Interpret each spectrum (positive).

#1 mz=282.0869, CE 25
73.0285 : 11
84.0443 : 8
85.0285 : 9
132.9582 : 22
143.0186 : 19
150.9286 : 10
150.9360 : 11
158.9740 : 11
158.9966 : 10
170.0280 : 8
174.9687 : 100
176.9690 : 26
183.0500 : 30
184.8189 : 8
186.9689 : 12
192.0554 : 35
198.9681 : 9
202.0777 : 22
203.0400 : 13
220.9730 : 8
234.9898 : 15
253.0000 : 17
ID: Small ions: 85.0285 C4H5O2+, 84.0443 C4H6NO+, 73.0285 C3H5O2+. It comes off at 114 s.

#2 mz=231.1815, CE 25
58.9828 : 5
70.0652 : 11 "C4H8N+ (C6H15N3O2 lost)"
72.0808 : 15 "C4H10N+ (C6H13N3O2 lost)"
85.0284 : 9 "C4H5O2+ (C6H18N4 lost)"
87.0553 : 7 "C3H7N2O+ (C7H16N2O lost)"
98.0966 : 6 "C6H12N+ (C4H11N3O2 lost)"
100.0756 : 100 "C5H10NO+ (C5H13N3O lost)"
115.0862 : 8 "C5H11N2O+ (C5H12N2O lost)"
116.0705 : 10 "C5H10NO2+ (C5H13N3 lost)"
125.0710 : 12 "C6H9N2O+ (C4H14N2O lost)"
144.9036 : 5
171.0764 : 23
188.1755 : 8 "C9H22N3O+ (HNCO lost)"
195.0769 : 11
196.0604 : 43
197.0634 : 11
202.0777 : 17
213.0870 : 7
214.1550 : 69 "C10H20N3O2+ (NH3 lost)"
231.1816 : 50 "precursor"
ID: Best ion formula, uncertain: C10H23N4O2+. Confidence 0.76. It comes off at 114 s.
Chance of each structure for C10H22N4O2 [M+H]+: 0.17 CC(=O)NCCCNCCCCNC(N)=O (in silico); 0.83 not listed

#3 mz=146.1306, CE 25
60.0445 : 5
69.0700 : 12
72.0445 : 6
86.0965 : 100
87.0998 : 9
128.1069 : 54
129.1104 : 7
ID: Small ions: 86.0965 C5H12N+, 72.0445 C3H6NO+, 69.0700 C5H9+, 60.0445 C2H6NO+. Possible markers: 86.0965 (leucine or isoleucine immonium). The spectrum may be mixed. It comes off at 116 s.

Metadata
Source: Homo sapiens
Mass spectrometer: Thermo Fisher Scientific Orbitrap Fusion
Run details: extract: methanol; material: infant stool; clinical group: maternal vitamin D sufficient (25-D >45 ng/mL); chromatography: Reversed phase; Phenomenex Luna C18 (100 mm x 1 mm, 3-micron, 100 angstrom Pore); sample source: Infant Stool MS Ionization
Data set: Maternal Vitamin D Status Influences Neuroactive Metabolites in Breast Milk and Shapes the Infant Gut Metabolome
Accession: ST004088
